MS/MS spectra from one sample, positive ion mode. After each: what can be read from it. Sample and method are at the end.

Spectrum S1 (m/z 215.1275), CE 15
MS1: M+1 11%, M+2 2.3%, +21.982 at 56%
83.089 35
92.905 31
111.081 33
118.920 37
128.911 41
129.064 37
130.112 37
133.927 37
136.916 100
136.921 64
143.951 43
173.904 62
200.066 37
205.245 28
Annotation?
Best ion formula, uncertain: C11H19O4+. The call may need more than this one scan. Some main peaks are unassigned, so the spectrum may be mixed. tR 283 s.

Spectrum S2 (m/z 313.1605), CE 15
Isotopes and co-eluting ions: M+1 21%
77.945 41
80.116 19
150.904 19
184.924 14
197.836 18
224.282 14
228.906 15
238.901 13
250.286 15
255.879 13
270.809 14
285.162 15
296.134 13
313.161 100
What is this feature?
Unknown. tR 290 s.

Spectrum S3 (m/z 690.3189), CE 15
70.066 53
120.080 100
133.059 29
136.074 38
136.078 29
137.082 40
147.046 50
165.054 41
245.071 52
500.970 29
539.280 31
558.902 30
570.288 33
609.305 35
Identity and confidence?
No confident match or formula. The spectrum may be mixed. tR 282 s.

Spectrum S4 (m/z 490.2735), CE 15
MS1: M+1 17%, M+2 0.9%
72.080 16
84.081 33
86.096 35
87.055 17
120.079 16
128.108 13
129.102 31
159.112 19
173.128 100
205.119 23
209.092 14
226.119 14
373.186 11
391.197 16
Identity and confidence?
Formula candidates: C22H40N3O9+, score 0.13. tR 342 s.

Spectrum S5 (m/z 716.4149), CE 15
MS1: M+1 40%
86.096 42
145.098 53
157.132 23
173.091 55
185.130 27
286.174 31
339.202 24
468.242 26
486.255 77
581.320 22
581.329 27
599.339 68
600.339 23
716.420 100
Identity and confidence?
Unassigned. tR 284 s.

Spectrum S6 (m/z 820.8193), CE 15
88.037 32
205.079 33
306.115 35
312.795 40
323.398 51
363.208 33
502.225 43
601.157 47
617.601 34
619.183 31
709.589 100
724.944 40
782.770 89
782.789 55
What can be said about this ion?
No annotation. The spectrum may be mixed. tR 331 s.

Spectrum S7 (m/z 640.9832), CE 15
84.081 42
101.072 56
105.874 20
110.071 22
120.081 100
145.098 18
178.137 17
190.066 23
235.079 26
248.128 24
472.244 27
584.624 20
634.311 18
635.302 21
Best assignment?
Not annotated. The spectrum may be mixed. tR 325 s.

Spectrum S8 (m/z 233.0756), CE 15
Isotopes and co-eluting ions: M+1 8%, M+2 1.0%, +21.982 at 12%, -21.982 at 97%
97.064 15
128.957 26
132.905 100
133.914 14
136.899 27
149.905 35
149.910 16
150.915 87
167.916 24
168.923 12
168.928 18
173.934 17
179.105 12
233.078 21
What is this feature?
No annotation. tR 271 s.

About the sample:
Instrument: Waters SYNAPT G2-S
